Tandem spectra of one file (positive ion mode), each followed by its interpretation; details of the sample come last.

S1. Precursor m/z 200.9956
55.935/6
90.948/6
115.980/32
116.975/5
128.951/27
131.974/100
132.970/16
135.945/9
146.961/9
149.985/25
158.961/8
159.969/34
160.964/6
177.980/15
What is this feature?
Reads as inorganic or metal-containing ion. Confidence 0.80. Retention time: 8.6 min.

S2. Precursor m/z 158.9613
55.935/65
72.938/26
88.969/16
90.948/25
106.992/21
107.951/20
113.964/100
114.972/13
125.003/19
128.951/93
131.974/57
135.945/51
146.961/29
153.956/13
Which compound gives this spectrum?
Reads as inorganic or metal-containing ion. Confidence 0.80. Retention time: 8.5 min.

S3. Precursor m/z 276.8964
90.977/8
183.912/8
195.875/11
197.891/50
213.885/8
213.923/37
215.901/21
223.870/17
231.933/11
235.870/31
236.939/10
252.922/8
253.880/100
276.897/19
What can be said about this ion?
Reads as inorganic or metal-containing ion. Confidence 0.80. Retention time: 8.6 min.

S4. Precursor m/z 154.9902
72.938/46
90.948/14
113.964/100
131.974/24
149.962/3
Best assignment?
Reads as inorganic or metal-containing ion. Confidence 0.80. Retention time: 8.5 min.

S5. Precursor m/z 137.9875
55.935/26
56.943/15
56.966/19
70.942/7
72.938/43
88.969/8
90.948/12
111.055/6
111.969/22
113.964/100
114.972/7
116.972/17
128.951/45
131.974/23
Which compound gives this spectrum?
Reads as inorganic or metal-containing ion. Confidence 0.80. Retention time: 8.5 min.

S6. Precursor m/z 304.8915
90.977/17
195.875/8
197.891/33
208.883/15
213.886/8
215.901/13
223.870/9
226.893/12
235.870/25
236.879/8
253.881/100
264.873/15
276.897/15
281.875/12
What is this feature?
Reads as inorganic or metal-containing ion. Confidence 0.80. Retention time: 8.6 min.

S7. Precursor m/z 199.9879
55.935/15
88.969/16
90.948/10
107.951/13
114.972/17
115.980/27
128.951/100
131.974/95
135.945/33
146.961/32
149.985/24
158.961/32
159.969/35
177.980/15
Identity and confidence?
Reads as inorganic or metal-containing ion. Confidence 0.80. Retention time: 8.6 min.

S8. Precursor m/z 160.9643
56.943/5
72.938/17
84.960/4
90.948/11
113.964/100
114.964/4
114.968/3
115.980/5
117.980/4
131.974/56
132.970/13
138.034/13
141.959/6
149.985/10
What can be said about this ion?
Reads as inorganic or metal-containing ion. Confidence 0.80. Retention time: 8.6 min.

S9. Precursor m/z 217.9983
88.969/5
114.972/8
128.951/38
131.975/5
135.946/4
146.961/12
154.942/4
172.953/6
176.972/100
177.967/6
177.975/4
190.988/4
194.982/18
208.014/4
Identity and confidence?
Reads as inorganic or metal-containing ion. Confidence 0.80. Retention time: 8.6 min.

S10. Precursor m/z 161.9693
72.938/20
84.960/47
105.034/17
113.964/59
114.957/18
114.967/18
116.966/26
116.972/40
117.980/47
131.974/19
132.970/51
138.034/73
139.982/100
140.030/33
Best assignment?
Reads as inorganic or metal-containing ion. Confidence 0.80. Retention time: 8.6 min.

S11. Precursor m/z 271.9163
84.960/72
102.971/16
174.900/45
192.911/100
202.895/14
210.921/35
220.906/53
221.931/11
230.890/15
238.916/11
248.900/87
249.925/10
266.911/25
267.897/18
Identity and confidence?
Reads as inorganic or metal-containing ion. Confidence 0.80. Retention time: 8.6 min.

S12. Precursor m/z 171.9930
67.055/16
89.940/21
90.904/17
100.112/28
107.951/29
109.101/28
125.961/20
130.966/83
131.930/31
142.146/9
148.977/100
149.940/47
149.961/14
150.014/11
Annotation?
Reads as inorganic or metal-containing ion. Confidence 0.80. Retention time: 8.6 min.

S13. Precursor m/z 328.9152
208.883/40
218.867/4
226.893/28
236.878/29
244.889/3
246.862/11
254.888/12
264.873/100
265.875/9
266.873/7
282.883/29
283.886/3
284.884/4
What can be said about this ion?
Reads as inorganic or metal-containing ion. Confidence 0.80. Retention time: 8.6 min.

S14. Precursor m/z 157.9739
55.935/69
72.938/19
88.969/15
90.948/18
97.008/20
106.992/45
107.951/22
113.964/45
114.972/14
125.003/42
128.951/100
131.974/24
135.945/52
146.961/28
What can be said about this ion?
Reads as inorganic or metal-containing ion. Confidence 0.80. Retention time: 8.5 min.

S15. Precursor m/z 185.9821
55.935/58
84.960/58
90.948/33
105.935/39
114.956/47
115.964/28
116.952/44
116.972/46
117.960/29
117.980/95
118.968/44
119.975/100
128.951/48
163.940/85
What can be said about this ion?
Reads as inorganic or metal-containing ion. Confidence 0.80. Retention time: 8.5 min.

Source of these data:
Mass spectrometer: Q Exactive
Study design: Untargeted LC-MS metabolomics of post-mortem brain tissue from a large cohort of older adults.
Run type: blank
Title: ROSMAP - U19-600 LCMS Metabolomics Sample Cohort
Tags: brain
MassIVE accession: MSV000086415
